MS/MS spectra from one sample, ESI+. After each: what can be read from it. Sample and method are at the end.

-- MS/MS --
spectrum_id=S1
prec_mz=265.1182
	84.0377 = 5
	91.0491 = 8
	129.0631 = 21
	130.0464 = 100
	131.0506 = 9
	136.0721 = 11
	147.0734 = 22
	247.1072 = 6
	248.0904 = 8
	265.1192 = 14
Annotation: C13H16N2O4, seen as [M+H]+; assigned to Phenylacetylglutamine, NC(=O)CCC(NC(=O)Cc1ccccc1)C(=O)O. Much of the strong signal is not assigned to this ion. RT 2.2 min.

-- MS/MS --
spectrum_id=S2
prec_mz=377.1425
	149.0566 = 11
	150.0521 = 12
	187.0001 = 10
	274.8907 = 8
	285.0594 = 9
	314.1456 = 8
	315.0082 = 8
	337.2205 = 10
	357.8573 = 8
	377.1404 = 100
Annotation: Composition C17H21N4O6+; not identified further. This scan alone may not settle the call. RT 2.3 min.

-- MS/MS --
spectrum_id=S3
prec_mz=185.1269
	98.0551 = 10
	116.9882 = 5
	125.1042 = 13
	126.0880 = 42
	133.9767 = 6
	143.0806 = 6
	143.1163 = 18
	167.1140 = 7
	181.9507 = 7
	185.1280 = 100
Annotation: Composition C9H17N2O2+; not identified further. This scan alone may not settle the call. RT 1.2 min.

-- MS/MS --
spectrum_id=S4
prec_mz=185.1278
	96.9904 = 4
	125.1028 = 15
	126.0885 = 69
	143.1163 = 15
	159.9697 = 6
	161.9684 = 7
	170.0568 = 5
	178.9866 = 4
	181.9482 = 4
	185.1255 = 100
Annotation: Composition C9H17N2O2+; not identified further. This scan alone may not settle the call. RT 1.2 min.

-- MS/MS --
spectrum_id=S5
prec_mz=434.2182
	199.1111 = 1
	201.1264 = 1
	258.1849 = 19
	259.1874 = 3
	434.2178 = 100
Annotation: Tentatively dextrorphan O-glucuronide, CN1CCC23CCCCC2C1Cc1ccc(OC2OC(C(=O)O)C(O)C(O)C2O)cc13 or a related isomer (C23H31NO7, [M+H]+). Class: Morphinans. Confidence 0.68. RT 2.2 min.
Annotated peaks: 199.1111 C14H15O+ | 201.1264 C14H17O+ | 258.1849 C17H24NO+ | 434.2178 precursor
Chance of each structure for C23H31NO7 [M+H]+: dextrorphan O-glucuronide, CN1CCC23CCCCC2C1Cc1ccc(OC2OC(C(=O)O)C(O)C(O)C2O)cc13 0.68 | C[N+]1(C2OC(C(=O)[O-])C(O)C(O)C2O)CCC23CCCCC2C1Cc1ccc(O)cc13 (in silico) 0.03 | none of these 0.29

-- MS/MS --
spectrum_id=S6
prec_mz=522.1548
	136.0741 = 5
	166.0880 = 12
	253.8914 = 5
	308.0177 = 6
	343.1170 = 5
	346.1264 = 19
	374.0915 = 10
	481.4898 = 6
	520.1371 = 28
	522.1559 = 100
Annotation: Ion formula probably C23H28N3O9S+. This scan alone may not settle the call. Confidence 0.69. RT 2.5 min.
Annotated peaks: 136.0741 C8H10NO+ | 166.0880 C6H16NO2S+ | 522.1559 precursor

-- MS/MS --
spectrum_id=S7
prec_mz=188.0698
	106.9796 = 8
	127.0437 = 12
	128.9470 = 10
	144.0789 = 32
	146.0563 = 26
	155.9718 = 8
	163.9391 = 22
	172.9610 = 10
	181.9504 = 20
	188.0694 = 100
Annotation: Composition C11H10NO2+; not identified further. RT 1.3 min.

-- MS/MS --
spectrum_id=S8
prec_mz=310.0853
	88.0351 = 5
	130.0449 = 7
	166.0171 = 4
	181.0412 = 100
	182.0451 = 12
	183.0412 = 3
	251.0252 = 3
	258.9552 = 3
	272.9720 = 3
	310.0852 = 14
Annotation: Neutral losses: C5H7NO3 to 181.0412. Formula candidates: C13H16N3O4S+ (score 0.68, explains 69%). The first would be C13H15N3O4S as [M+H]+. Under C13H16N3O4S+: fragment formulas: 181.0412 C8H9N2OS+, 166.0171 C4H8NO4S+. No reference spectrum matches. RT 2.3 min.

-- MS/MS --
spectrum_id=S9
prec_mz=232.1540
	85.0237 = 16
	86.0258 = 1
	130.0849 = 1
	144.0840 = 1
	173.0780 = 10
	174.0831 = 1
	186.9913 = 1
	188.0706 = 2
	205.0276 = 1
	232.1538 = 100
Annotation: Composition C11H22NO4+; not identified further. This scan alone may not settle the call. RT 1.0 min.

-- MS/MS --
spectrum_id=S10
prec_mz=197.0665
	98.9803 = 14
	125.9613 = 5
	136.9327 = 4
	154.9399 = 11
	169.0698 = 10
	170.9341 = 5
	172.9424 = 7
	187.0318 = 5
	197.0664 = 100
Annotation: Composition C7H9N4O3+; not identified further. This scan alone may not settle the call. RT 0.9 min.

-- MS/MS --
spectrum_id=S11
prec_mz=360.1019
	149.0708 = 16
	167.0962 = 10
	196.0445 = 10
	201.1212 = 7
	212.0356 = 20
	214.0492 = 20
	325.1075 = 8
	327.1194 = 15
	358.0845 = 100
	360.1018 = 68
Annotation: Ion formula probably C17H18N3O4S+. This scan alone may not settle the call. RT 2.6 min.

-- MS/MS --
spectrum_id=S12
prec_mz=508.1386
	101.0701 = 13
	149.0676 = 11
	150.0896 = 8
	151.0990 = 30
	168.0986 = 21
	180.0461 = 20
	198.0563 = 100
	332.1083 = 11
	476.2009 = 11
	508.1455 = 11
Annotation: Neutral losses: C6H8O6 to 332.1083. Small ions: 101.0701 C4H9N2O+. Formula: undetermined. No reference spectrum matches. RT 2.1 min.

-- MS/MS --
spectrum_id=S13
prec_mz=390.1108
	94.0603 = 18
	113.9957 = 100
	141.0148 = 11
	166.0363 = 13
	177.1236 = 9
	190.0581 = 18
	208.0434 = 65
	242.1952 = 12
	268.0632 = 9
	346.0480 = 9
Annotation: Tentatively cefprozil, CC=CC1=C(C(=O)O)N2C(=O)C(NC(=O)C(N)c3ccc(O)cc3)C2SC1 or a related isomer (C18H19N3O5S, [M+H]+). Confidence 0.58. RT 2.3 min.
Annotated peaks: 208.0434 C10H10NO2S+ | 268.0632 C12H14NO4S+ | 346.0480 C15H12N3O5S+
Chance of each structure for C18H19N3O5S [M+H]+: cefprozil, CC=CC1=C(C(=O)O)N2C(=O)C(NC(=O)C(N)c3ccc(O)cc3)C2SC1 0.58 | C=CCC1=C(C(=O)O)N2C(=O)C(NC(=O)C(N)c3ccc(O)cc3)C2SC1 0.09 | CC=CC1=CSC2C(NC(=O)C(N)c3ccc(O)cc3)C(=O)N2C1C(=O)O 0.08 | NC(C(=O)NC1C(=O)N2C(C(=O)O)=C(C3CC3)CSC12)c1ccc(O)cc1 0.03 | none of these 0.22

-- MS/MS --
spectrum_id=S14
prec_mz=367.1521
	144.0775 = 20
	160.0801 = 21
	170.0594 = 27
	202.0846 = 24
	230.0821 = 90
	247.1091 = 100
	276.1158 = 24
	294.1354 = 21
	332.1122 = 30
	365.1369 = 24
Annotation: Likely Tryptophan 2-C-mannoside, NC(Cc1c(C2OC(CO)C(O)C(O)C2O)[nH]c2ccccc12)C(=O)O (C17H22N2O7, [M+H]+). This scan alone may not settle the call. Confidence 0.71. RT 0.7 min.
Annotated peaks: 170.0594 C11H8NO+ | 202.0846 C12H12NO2+ | 230.0821 C13H12NO3+ | 247.1091 C13H15N2O3+ | 294.1354 C15H20NO5+ | 332.1122 C17H18NO6+
Chance of each structure for C17H22N2O7 [M+H]+: Tryptophan 2-C-mannoside, NC(Cc1c(C2OC(CO)C(O)C(O)C2O)[nH]c2ccccc12)C(=O)O 0.71 | none of these 0.29

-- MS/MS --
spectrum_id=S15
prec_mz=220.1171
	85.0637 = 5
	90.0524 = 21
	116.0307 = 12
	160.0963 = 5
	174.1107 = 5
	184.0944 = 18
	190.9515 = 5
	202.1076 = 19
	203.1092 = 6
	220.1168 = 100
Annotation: Composition C9H18NO5+; not identified further. This scan alone may not settle the call. RT 0.9 min.

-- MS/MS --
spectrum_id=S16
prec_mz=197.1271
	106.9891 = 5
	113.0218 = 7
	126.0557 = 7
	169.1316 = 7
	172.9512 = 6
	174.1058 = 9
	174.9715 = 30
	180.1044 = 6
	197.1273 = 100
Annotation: Neutral losses: CO to 169.1316. Small ions: 126.0557 C6H8NO2+. Formula: undetermined. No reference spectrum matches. RT 2.2 min.

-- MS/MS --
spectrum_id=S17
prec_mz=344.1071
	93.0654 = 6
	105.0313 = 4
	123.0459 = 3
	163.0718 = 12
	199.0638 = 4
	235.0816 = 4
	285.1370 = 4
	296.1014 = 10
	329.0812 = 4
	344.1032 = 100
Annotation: [M+H-H2O]+ of C17H19N3O4S; best candidate, uncertain: 5-hydroxyomeprazole, COc1ccc2nc([S+]([O-])Cc3ncc(CO)c(OC)c3C)[nH]c2c1. This scan alone may not settle the call. Confidence 0.54. RT 2.6 min.
Annotated peaks: 93.0654 C2H9N2O2+ | 123.0459 C4H11O2S+ | 296.1014 C16H14N3O3+ | 344.1032 precursor
Chance of each structure for C17H19N3O4S [M+H-H2O]+: 5-hydroxyomeprazole, COc1ccc2nc([S+]([O-])Cc3ncc(CO)c(OC)c3C)[nH]c2c1 0.54 | COc1ccc2nc([S+]([O-])Cc3c(C)c(OC)c(C)c[n+]3[O-])[nH]c2c1 0.03 | none of these 0.43

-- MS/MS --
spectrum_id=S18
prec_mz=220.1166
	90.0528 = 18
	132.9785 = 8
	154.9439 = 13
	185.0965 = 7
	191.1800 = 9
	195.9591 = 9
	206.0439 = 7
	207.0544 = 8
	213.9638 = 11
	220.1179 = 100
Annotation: Composition C9H18NO5+; not identified further. This scan alone may not settle the call. RT 0.9 min.

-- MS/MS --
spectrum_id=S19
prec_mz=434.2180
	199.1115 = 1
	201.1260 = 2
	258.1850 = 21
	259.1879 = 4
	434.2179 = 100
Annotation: Tentatively dextrorphan O-glucuronide, CN1CCC23CCCCC2C1Cc1ccc(OC2OC(C(=O)O)C(O)C(O)C2O)cc13 or a related isomer (C23H31NO7, [M+H]+). Confidence 0.68. RT 2.2 min.
Annotated peaks: 199.1115 C14H15O+ | 201.1260 C14H17O+ | 258.1850 C17H24NO+ | 434.2179 precursor
Chance of each structure for C23H31NO7 [M+H]+: dextrorphan O-glucuronide, CN1CCC23CCCCC2C1Cc1ccc(OC2OC(C(=O)O)C(O)C(O)C2O)cc13 0.68 | C[N+]1(C2OC(C(=O)[O-])C(O)C(O)C2O)CCC23CCCCC2C1Cc1ccc(O)cc13 (in silico) 0.03 | none of these 0.29

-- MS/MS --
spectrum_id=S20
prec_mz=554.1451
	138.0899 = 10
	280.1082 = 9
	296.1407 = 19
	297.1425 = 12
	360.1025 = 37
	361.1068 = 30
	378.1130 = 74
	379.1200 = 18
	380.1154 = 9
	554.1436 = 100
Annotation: C23H28N3O11S+; most likely C23H27N3O11S as [M+H]+. No structure assigned. This scan alone may not settle the call. Confidence 0.72. RT 2.6 min.
Annotated peaks: 138.0899 C8H12NO+ | 554.1436 precursor

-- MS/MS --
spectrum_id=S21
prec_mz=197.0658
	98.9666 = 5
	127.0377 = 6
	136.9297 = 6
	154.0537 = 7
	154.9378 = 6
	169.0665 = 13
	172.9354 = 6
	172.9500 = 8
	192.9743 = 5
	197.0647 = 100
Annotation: Composition C7H9N4O3+; not identified further. This scan alone may not settle the call. RT 0.9 min.

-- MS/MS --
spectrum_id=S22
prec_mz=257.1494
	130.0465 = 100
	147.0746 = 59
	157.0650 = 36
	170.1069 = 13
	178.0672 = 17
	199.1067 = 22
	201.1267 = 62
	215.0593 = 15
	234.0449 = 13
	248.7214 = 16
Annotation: Small ions: 147.0746 C5H11N2O3+. Formula: undetermined. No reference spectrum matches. RT 2.6 min.

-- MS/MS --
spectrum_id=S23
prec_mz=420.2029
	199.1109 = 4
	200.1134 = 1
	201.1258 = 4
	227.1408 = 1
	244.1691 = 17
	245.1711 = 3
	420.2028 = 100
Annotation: Tentatively O=C(O)C1OC(Oc2ccc3c(c2)C24CCCCC2C(C3)NCC4)C(O)C(O)C1O or a related isomer (C22H29NO7, [M+H]+). Confidence 0.68. RT 2.2 min.
Annotated peaks: 199.1109 C14H15O+ | 201.1258 C14H17O+ | 227.1408 C16H19O+ | 244.1691 C16H22NO+ | 420.2028 precursor
Chance of each structure for C22H29NO7 [M+H]+: O=C(O)C1OC(Oc2ccc3c(c2)C24CCCCC2C(C3)NCC4)C(O)C(O)C1O 0.68 | O=C(O)C1OC(Oc2ccc3c(c2)C24CCNC(CC2)CC4CC3)C(O)C(O)C1O 0.04 | none of these 0.28

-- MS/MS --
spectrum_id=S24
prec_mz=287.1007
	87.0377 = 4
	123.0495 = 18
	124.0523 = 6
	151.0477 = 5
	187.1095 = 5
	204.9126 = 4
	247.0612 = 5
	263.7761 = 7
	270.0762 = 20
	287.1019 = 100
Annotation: Ion formula probably C13H16N2NaO4+. RT 2.2 min.

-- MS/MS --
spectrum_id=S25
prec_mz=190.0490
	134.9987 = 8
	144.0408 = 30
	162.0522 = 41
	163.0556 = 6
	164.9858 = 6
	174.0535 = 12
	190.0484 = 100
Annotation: Composition C10H8NO3+; not identified further. This scan alone may not settle the call. RT 2.0 min.

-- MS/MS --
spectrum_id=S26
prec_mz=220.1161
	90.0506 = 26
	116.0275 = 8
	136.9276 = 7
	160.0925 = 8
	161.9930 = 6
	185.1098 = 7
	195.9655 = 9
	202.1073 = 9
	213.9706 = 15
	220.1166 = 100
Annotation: Composition C9H18NO5+; not identified further. This scan alone may not settle the call. RT 0.9 min.

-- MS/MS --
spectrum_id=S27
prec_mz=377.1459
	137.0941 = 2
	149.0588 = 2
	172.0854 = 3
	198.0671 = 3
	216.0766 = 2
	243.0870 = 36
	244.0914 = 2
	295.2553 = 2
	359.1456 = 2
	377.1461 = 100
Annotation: [M+H]+ of C17H20N4O6; best candidate, uncertain: Riboflavin, Cc1cc2nc3c(=O)[nH]c(=O)nc-3n(CC(O)C(O)C(O)CO)c2cc1C. Confidence 0.68. RT 2.4 min.
Annotated peaks: 149.0588 C9H9O2+ | 172.0854 C10H10N3+ | 216.0766 C11H10N3O2+ | 377.1461 precursor
Chance of each structure for C17H20N4O6 [M+H]+: Riboflavin, Cc1cc2nc3c(=O)[nH]c(=O)nc-3n(CC(O)C(O)C(O)CO)c2cc1C 0.68 | Cc1cc2nc(-c3nnco3)c(=O)n(CC(O)C(O)C(O)CO)c2cc1C 0.10 | Cc1cc2nc3[nH]c(=O)n(CC(O)C(O)C(O)CO)c(=O)c3nc2cc1C 0.07 | Cc1cc2nc3c(=O)[nH]c(=O)[nH]c3nc2cc1CCC(O)C(O)C(O)CO 0.04 | Cc1cccc2c1nc1c(=O)n(C)c(=O)nc-1n2CC(O)C(O)C(O)CO 0.04 | none of these 0.07

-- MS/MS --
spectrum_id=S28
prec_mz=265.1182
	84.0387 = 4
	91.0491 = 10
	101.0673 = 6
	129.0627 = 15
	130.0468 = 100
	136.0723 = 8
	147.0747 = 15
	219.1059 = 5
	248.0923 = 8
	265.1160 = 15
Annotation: C13H16N2O4, seen as [M+H]+; assigned to Phenylacetylglutamine, NC(=O)CCC(NC(=O)Cc1ccccc1)C(=O)O. Much of the strong signal is not assigned to this ion. RT 2.2 min.

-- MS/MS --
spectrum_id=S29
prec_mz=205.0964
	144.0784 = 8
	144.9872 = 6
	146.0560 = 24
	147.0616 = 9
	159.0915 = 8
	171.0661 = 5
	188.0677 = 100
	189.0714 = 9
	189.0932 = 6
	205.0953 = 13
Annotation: Composition C11H13N2O2+; not identified further. This scan alone may not settle the call. RT 1.3 min.

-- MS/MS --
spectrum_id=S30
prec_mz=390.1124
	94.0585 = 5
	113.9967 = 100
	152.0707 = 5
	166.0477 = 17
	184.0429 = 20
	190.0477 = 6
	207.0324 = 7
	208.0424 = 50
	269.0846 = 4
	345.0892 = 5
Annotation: Composition C18H20N3O5S+; not identified further. RT 2.2 min.

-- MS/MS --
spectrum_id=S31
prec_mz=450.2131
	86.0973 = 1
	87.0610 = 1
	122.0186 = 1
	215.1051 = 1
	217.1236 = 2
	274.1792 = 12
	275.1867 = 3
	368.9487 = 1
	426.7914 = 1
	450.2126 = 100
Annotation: C23H32NO8+; most likely C23H31NO8 as [M+H]+. No structure assigned. This scan alone may not settle the call. Confidence 0.77. RT 2.3 min.
Annotated peaks: 86.0973 C5H12N+ | 215.1051 C14H15O2+ | 217.1236 C14H17O2+ | 274.1792 C17H24NO2+ | 450.2126 precursor
Chance of each structure for C23H31NO8 [M+H]+: C[N+]1([O-])CCC23CCCCC2C1Cc1ccc(OC2OC(C(=O)O)C(O)C(O)C2O)cc13 (in silico) 0.08 | CN1CCC23CCCCC2C1C(O)c1ccc(OC2OC(C(=O)O)C(O)C(O)C2O)cc13 0.08 | none of these 0.84

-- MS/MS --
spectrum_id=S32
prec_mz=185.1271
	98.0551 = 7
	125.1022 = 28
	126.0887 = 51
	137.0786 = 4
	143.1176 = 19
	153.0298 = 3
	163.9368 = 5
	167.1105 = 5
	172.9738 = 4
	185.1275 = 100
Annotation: C9H17N2O2+; most likely C9H16N2O2 as [M+H]+. No structure assigned. RT 1.3 min.

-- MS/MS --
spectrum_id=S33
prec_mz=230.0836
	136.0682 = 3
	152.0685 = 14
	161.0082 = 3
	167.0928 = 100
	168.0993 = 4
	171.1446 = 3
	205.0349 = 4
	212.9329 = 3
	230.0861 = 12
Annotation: C10H16NO3S+; most likely C10H15NO3S as [M+H]+. No structure assigned. This scan alone may not settle the call. Confidence 0.89. RT 0.6 min.
Annotated peaks: 152.0685 C8H10NO2+ | 230.0861 precursor

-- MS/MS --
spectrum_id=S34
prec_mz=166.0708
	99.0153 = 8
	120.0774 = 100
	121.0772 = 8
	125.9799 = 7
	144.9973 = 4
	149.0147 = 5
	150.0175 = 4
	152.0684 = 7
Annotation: Formula candidates: C5H12NO5+ (score 0.17, explains 46%). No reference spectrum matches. RT 0.6 min.

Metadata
Organism: Homo sapiens
Acquired on: maXis
Clinical group: healthy
Material: urine
Data set: DrugMetabolism
MassIVE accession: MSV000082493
